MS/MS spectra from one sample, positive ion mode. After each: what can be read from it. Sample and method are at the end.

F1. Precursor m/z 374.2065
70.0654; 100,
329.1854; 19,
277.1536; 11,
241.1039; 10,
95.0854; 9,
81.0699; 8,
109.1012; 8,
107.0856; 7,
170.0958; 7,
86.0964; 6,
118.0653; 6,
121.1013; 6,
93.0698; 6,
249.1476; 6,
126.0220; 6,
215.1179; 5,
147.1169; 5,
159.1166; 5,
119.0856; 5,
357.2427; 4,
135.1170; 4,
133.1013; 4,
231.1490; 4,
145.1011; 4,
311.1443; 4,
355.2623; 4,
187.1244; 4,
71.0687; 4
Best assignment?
C20H28N3O4+; most likely C20H27N3O4 as [M+H]+. No structure assigned. (p = 0.73). Observed at 195 s.
Annotated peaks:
- 70.0654 = C4H8N+
- 81.0699 = C6H9+
- 86.0964 = C5H12N+
- 93.0698 = C7H9+
- 95.0854 = C7H11+
- 107.0856 = C8H11+
- 109.1012 = C8H13+
- 118.0653 = C8H8N+
- 119.0856 = C9H11+
- 121.1013 = C9H13+
- 133.1013 = C10H13+
- 135.1170 = C10H15+
- 145.1011 = C11H13+
- 147.1169 = C11H15+
- 159.1166 = C12H15+
- 170.0958 = C12H12N+
- 215.1179 = C13H15N2O+
- 231.1490 = C14H19N2O+
- 249.1476 = C15H21O3+
- 277.1536 = C15H21N2O3+ (loss of C5H7NO)
- 329.1854 = C19H25N2O3+ (loss of CH3NO)

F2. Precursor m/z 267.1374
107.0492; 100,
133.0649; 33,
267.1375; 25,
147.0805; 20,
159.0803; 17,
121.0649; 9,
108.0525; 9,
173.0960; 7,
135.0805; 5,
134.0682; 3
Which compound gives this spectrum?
C18H19O2+; most likely C18H18O2 as [M+H]+. No structure assigned. (p = 0.79). Observed at 195 s.
Annotated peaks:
- 107.0492 = C7H7O+
- 121.0649 = C8H9O+
- 133.0649 = C9H9O+
- 135.0805 = C9H11O+
- 147.0805 = C10H11O+
- 159.0803 = C11H11O+
- 173.0960 = C12H13O+ (loss of C6H6O)
- 267.1375 = C18H19O2+ precursor
Chance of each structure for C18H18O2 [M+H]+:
- 4b,5,6,10b,11,12-hexahydrochrysene-2,8-diol, Oc1ccc2c(c1)CCC1c3ccc(O)cc3CCC21 8%
- Oc1ccc2c(c1)CCC1(C2)Cc2ccc(O)cc2C1 5%
- Oc1ccc2c(c1)CC1(CC2)Cc2ccc(O)cc2C1 4%
- none of these 83%

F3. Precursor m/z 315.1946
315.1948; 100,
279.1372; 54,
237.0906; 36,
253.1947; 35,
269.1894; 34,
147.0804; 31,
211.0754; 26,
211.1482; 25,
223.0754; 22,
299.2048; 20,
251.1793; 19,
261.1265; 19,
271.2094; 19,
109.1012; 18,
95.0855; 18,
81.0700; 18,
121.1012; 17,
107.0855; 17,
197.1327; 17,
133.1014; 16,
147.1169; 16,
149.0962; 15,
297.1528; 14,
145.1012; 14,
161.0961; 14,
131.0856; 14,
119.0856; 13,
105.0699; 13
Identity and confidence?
Ion formula C20H27O3+; adduct and structure open. (p = 0.97). Observed at 195 s.
Annotated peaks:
- 81.0700 = C6H9+
- 95.0855 = C7H11+
- 105.0699 = C8H9+
- 107.0855 = C8H11+
- 109.1012 = C8H13+
- 119.0856 = C9H11+
- 121.1012 = C9H13+
- 131.0856 = C10H11+
- 133.1014 = C10H13+
- 145.1012 = C11H13+
- 147.0804 = C10H11O+
- 147.1169 = C11H15+
- 149.0962 = C10H13O+
- 161.0961 = C11H13O+
- 197.1327 = C15H17+
- 211.1482 = C16H19+
- 251.1793 = C19H23+ (loss of CH2O2 + H2O)
- 253.1947 = C19H25+ (loss of CH2O3)
- 269.1894 = C19H25O+ (loss of CH2O2)
- 315.1948 = C20H27O3+ precursor

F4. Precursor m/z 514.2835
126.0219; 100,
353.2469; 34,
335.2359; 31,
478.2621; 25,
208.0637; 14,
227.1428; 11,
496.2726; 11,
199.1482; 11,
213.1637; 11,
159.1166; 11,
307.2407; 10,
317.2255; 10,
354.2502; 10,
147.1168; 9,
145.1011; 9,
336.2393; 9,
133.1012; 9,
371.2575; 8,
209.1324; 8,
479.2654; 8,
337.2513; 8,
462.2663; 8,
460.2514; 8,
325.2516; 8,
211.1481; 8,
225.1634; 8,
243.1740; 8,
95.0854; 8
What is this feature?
Tentatively 7-oxo-taurodeoxycholate, CC(CCC(=O)NCCS(=O)(=O)O)C1CCC2C3C(=O)CC4CC(O)CCC4(C)C3CC(O)C12C (C26H43NO7S, [M+H]+). Likely class: Steroids and steroid derivatives. (p = 0.51). Observed at 196 s.
Annotated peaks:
- 95.0854 = C7H11+
- 126.0219 = C2H8NO3S+
- 133.1012 = C10H13+
- 145.1011 = C11H13+
- 147.1168 = C11H15+
- 159.1166 = C12H15+
- 199.1482 = C15H19+
- 208.0637 = C7H14NO4S+
- 209.1324 = C16H17+
- 211.1481 = C16H19+
- 213.1637 = C16H21+
- 225.1634 = C17H21+
- 227.1428 = C16H19O+
- 243.1740 = C17H23O+
- 307.2407 = C23H31+
- 317.2255 = C24H29+
- 325.2516 = C23H33O+
- 335.2359 = C24H31O+
- 337.2513 = C24H33O+
- 353.2469 = C24H33O2+
- 371.2575 = C24H35O3+
- 460.2514 = C26H38NO4S+ (loss of 3 H2O)
- 478.2621 = C26H40NO5S+ (loss of 2 H2O)
- 496.2726 = C26H42NO6S+ (loss of H2O)
Chance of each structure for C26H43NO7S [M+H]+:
- 7-oxo-taurodeoxycholate, CC(CCC(=O)NCCS(=O)(=O)O)C1CCC2C3C(=O)CC4CC(O)CCC4(C)C3CC(O)C12C 51%
- none of these 49%

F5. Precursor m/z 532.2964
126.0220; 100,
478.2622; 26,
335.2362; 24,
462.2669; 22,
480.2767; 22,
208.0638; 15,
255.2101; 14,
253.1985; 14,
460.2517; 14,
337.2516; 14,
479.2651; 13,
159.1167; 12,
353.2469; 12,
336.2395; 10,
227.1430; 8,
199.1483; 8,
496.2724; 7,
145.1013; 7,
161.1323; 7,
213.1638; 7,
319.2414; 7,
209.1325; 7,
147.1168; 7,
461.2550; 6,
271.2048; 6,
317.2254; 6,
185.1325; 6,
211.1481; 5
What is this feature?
C26H46NO8S+; most likely C26H45NO8S as [M+H]+. No structure assigned. (p = 0.87). Observed at 196 s.
Annotated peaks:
- 126.0220 = C2H8NO3S+
- 145.1013 = C11H13+
- 147.1168 = C11H15+
- 159.1167 = C12H15+
- 161.1323 = C12H17+
- 185.1325 = C14H17+
- 199.1483 = C15H19+
- 208.0638 = C7H14NO4S+
- 209.1325 = C16H17+
- 211.1481 = C16H19+
- 213.1638 = C16H21+
- 227.1430 = C16H19O+
- 253.1985 = C16H29S+
- 255.2101 = C19H27+
- 271.2048 = C19H27O+
- 317.2254 = C24H29+
- 319.2414 = C24H31+
- 335.2362 = C24H31O+
- 337.2516 = C24H33O+
- 353.2469 = C24H33O2+
- 460.2517 = C26H38NO4S+ (loss of H8O4)
- 478.2622 = C26H40NO5S+ (loss of 3 H2O)
- 496.2724 = C26H42NO6S+ (loss of 2 H2O)
Chance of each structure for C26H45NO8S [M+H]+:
- CC(CCC(=O)NCCS(=O)(=O)O)C1CCC2(O)C3C(O)CC4CC(O)CC(O)C4(C)C3CCC12C 6%
- CC(CCC(=O)NCCS(=O)(=O)O)C1CCC2C3C(O)C(O)C4CC(O)CCC4(C)C3CC(O)C12C (in silico) 5%
- CC(CCC(=O)NCCS(=O)(=O)O)C1CCC2C3C(O)CC4C(O)C(O)CCC4(C)C3CC(O)C12C 3%
- none of these 86%

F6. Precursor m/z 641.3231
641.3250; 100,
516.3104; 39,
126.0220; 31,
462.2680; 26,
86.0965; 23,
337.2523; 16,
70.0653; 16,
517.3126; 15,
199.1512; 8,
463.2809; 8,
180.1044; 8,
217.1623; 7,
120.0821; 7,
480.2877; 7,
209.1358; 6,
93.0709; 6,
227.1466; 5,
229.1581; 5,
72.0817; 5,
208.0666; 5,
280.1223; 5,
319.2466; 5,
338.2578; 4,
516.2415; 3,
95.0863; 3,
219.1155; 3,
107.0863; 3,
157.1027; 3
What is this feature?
By mass alone: 107.0863 C8H11+, 95.0863 C7H11+, 93.0709 C7H9+, 86.0965 C5H12N+, 72.0817 C4H10N+, 70.0653 C4H8N+. Often a marker: 86.0965 (leucine or isoleucine immonium), 70.0653 (proline immonium); isomers are possible. Observed at 197 s.

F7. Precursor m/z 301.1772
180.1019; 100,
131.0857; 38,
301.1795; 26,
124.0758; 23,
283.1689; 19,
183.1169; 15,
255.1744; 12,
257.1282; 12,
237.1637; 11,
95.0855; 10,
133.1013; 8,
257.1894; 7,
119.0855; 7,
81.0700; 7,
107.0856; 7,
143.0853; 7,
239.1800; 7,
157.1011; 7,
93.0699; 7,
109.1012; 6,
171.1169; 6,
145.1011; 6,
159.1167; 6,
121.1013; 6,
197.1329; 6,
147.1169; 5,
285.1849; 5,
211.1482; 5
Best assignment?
Ion formula C19H25O3+; adduct and structure open. Some main peaks are unassigned, so the spectrum may be mixed. Observed at 197 s.

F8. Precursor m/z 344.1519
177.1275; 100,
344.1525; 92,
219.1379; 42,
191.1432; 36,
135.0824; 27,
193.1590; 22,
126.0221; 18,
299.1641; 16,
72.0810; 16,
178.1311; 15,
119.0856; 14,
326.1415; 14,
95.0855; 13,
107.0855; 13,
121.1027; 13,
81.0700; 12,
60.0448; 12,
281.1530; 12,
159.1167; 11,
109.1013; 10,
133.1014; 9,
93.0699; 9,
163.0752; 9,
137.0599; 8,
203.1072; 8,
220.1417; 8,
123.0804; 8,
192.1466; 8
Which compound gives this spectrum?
C16H26NO5S+; most likely C16H25NO5S as [M+H]+. No structure assigned. (p = 0.73). Observed at 197 s.
Annotated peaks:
- 60.0448 = C2H6NO+
- 72.0810 = C4H10N+
- 81.0700 = C6H9+
- 93.0699 = C7H9+
- 95.0855 = C7H11+
- 107.0855 = C8H11+
- 109.1013 = C8H13+
- 119.0856 = C9H11+
- 123.0804 = C8H11O+
- 126.0221 = C2H8NO3S+
- 133.1014 = C10H13+
- 137.0599 = C8H9O2+
- 159.1167 = C12H15+
- 163.0752 = C10H11O2+
- 177.1275 = C12H17O+
- 191.1432 = C13H19O+
- 193.1590 = C13H21O+
- 203.1072 = C13H15O2+
- 219.1379 = C14H19O2+
- 326.1415 = C16H24NO4S+ (loss of H2O)
- 344.1525 = C16H26NO5S+ precursor

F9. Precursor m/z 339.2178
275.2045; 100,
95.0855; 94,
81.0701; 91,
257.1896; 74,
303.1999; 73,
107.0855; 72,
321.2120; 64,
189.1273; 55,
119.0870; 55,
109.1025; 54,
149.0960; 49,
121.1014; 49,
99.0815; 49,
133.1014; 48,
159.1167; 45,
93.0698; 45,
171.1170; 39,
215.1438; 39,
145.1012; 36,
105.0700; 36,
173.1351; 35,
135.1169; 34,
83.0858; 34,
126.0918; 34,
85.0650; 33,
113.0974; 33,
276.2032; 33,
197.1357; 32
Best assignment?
C19H31O5+; most likely C19H30O5 as [M+H]+. No structure assigned. (p = 0.85). Observed at 197 s.
Annotated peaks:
- 81.0701 = C6H9+
- 83.0858 = C6H11+
- 85.0650 = C5H9O+
- 93.0698 = C7H9+
- 95.0855 = C7H11+
- 99.0815 = C6H11O+
- 105.0700 = C8H9+
- 107.0855 = C8H11+
- 121.1014 = C9H13+
- 133.1014 = C10H13+
- 135.1169 = C10H15+
- 145.1012 = C11H13+
- 149.0960 = C10H13O+
- 159.1167 = C12H15+
- 171.1170 = C13H15+
- 189.1273 = C13H17O+
- 257.1896 = C18H25O+ (loss of CH6O4)

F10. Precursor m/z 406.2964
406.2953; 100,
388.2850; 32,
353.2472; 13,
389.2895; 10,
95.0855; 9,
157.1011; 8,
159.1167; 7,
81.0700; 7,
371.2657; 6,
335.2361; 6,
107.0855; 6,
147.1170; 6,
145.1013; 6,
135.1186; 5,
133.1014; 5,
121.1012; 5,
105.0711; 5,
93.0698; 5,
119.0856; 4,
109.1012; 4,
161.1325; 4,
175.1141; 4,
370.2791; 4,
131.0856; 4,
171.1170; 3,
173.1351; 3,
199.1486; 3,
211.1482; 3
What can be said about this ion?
C24H40NO4+; most likely C24H39NO4 as [M+H]+. No structure assigned. Likely class: Steroids and steroid derivatives. (p = 0.75). Observed at 197 s.
Annotated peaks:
- 81.0700 = C6H9+
- 93.0698 = C7H9+
- 95.0855 = C7H11+
- 107.0855 = C8H11+
- 109.1012 = C8H13+
- 119.0856 = C9H11+
- 121.1012 = C9H13+
- 131.0856 = C10H11+
- 133.1014 = C10H13+
- 145.1013 = C11H13+
- 147.1170 = C11H15+
- 157.1011 = C12H13+
- 159.1167 = C12H15+
- 161.1325 = C12H17+
- 171.1170 = C13H15+
- 199.1486 = C15H19+
- 211.1482 = C16H19+
- 335.2361 = C24H31O+ (loss of H9NO3)
- 353.2472 = C24H33O2+ (loss of 2 H2O + NH3)
- 388.2850 = C24H38NO3+ (loss of H2O)
- 406.2953 = C24H40NO4+ precursor
Chance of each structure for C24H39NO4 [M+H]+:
- CC(CCC(=O)O)C1CCC2C3C(=NO)CC4CC(O)CCC4(C)C3CCC12C 13%
- CC(CCC(=O)O)C1CCC2C3NC(=O)CC4CC(O)CCC4(C)C3CCC12C 10%
- CC(CCC(=O)O)C1CCC2C3CCC4CC(O)CCC4(C)C3CC(=O)NC12C 6%
- CC(CCC(=O)O)C1CCC2C3C(N)C(=O)C4CC(O)CCC4(C)C3CCC12C (in silico) 6%
- CC(CCC(=O)O)C1CCC2C1(C)CCC1C3(C)CCC(O)CC3CC(=O)C12N 4%
- none of these 61%

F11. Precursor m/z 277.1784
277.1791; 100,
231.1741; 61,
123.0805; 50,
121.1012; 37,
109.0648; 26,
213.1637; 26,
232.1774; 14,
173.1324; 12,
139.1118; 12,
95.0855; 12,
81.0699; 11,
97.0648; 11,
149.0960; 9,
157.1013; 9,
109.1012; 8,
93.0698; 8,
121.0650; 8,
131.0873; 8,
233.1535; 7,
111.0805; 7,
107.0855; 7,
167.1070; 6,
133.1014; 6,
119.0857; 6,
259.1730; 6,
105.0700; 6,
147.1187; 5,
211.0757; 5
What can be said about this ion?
Tentatively 13-Keto-8(14)-Podocarpen-18-oic acid, CC1(C(=O)O)CCCC2(C)C3CCC(=O)C=C3CCC12 (C17H24O3, [M+H]+). (p = 0.61). Observed at 198 s.
Annotated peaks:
- 81.0699 = C6H9+
- 93.0698 = C7H9+
- 95.0855 = C7H11+
- 97.0648 = C6H9O+
- 105.0700 = C8H9+
- 107.0855 = C8H11+
- 109.0648 = C7H9O+
- 109.1012 = C8H13+
- 111.0805 = C7H11O+
- 119.0857 = C9H11+
- 121.0650 = C8H9O+
- 121.1012 = C9H13+
- 123.0805 = C8H11O+
- 133.1014 = C10H13+
- 139.1118 = C9H15O+
- 149.0960 = C10H13O+
- 157.1013 = C12H13+
- 167.1070 = C10H15O2+
- 173.1324 = C13H17+
- 213.1637 = C16H21+ (loss of CH2O2 + H2O)
- 231.1741 = C16H23O+ (loss of CH2O2)
- 233.1535 = C15H21O2+ (loss of C2H4O)
- 277.1791 = C17H25O3+ precursor
Chance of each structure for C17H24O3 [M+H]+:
- 13-Keto-8(14)-Podocarpen-18-oic acid, CC1(C(=O)O)CCCC2(C)C3CCC(=O)C=C3CCC12 61%
- CC1(C(=O)O)CCC2C(CCC3=CC(=O)CCC32C)C1 4%
- CC(C)=C1CC(C)(C(=O)O)C23CCCC12CC(=O)CC3 3%
- none of these 32%

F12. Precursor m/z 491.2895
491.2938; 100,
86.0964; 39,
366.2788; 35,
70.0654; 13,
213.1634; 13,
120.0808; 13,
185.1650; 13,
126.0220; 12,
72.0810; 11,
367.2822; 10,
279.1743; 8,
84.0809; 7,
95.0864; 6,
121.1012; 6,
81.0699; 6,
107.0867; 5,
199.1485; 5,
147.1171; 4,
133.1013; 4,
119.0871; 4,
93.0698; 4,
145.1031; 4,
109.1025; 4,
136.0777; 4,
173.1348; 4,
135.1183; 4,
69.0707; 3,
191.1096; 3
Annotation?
By mass alone: 147.1171 C11H15+, 133.1013 C10H13+, 121.1012 C9H13+, 120.0808 C8H10N+, 95.0864 C7H11+, 93.0698 C7H9+, 86.0964 C5H12N+, 84.0809 C5H10N+, 81.0699 C6H9+, 72.0810 C4H10N+, 70.0654 C4H8N+, 69.0707 C5H9+. Often a marker: 120.0808 (phenylalanine immonium), 86.0964 (leucine or isoleucine immonium), 84.0809 (lysine or pipecolate immonium); isomers are possible. Observed at 198 s.

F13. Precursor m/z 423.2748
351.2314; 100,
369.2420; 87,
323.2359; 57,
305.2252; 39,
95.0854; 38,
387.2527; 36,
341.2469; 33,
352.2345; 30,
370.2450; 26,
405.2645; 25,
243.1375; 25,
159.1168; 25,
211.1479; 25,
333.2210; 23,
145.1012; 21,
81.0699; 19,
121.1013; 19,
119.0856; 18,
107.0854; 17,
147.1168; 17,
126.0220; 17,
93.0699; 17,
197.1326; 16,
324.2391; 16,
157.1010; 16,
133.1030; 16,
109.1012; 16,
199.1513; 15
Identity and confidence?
Losses from the precursor: H2O to 405.2645, 2 H2O to 387.2527, 3 H2O to 369.2420. By mass alone: 159.1168 C12H15+, 157.1010 C12H13+, 147.1168 C11H15+, 145.1012 C11H13+, 121.1013 C9H13+, 119.0856 C9H11+, 109.1012 C8H13+, 107.0854 C8H11+, 95.0854 C7H11+, 93.0699 C7H9+, 81.0699 C6H9+. Formula candidates: C25H35N4O2+ (91% of fragment height). Observed at 198 s.

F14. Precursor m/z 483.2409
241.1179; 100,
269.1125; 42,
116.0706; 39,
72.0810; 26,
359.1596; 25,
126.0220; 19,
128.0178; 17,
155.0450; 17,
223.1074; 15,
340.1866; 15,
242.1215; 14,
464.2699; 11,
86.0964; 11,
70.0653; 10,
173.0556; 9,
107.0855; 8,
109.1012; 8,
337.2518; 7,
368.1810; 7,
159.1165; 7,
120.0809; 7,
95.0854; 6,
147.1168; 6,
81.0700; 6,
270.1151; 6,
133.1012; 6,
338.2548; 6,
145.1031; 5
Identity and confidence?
By mass alone: 159.1165 C12H15+, 155.0450 C6H7N2O3+, 147.1168 C11H15+, 133.1012 C10H13+, 120.0809 C8H10N+, 116.0706 C5H10NO2+, 109.1012 C8H13+, 107.0855 C8H11+, 95.0854 C7H11+, 86.0964 C5H12N+, 81.0700 C6H9+, 72.0810 C4H10N+, 70.0653 C4H8N+. Observed at 199 s.

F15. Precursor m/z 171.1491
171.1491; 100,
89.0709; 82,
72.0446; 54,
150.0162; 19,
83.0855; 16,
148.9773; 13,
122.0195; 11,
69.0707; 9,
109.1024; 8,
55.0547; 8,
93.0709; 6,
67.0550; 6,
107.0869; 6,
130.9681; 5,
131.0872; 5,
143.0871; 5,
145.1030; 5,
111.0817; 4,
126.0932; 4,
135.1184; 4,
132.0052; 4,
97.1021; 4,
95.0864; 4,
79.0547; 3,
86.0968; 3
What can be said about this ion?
Tentatively 3-Cyclohexyl-1,1-dimethylurea, CN(C)C(=O)NC1CCCCC1 (C9H18N2O, [M+H]+). (p = 0.61). Observed at 199 s.
Annotated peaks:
- 55.0547 = C4H7+
- 67.0550 = C5H7+
- 69.0707 = C5H9+
- 72.0446 = C3H6NO+ (loss of C6H13N)
- 83.0855 = C6H11+ (loss of C3H8N2O)
- 89.0709 = C3H9N2O+ (loss of C6H10)
- 93.0709 = C7H9+ (loss of C2H10N2O)
- 95.0864 = C7H11+ (loss of C2H8N2O)
- 97.1021 = C7H13+ (loss of C2H6N2O)
- 171.1491 = C9H19N2O+ precursor
Chance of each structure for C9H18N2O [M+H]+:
- 3-Cyclohexyl-1,1-dimethylurea, CN(C)C(=O)NC1CCCCC1 61%
- none of these 39%

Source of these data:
Organism: Mus musculus
Mass spectrometer: Q-Exactive
Preparation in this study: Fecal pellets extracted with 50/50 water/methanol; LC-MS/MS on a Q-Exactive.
This injection: genotype: LDLR knockout; setting: In chamber; dose: 4 weeks; material: feces; cage: 9; treatment: intermittent hypoxia (IHH); time: collection 6; medium: high-fat diet; extract: 50/50 water/methanol; latitude and longitude as deposited: 32.84 N, 117.26 W
Data set: Mouse Fecal Metabolites
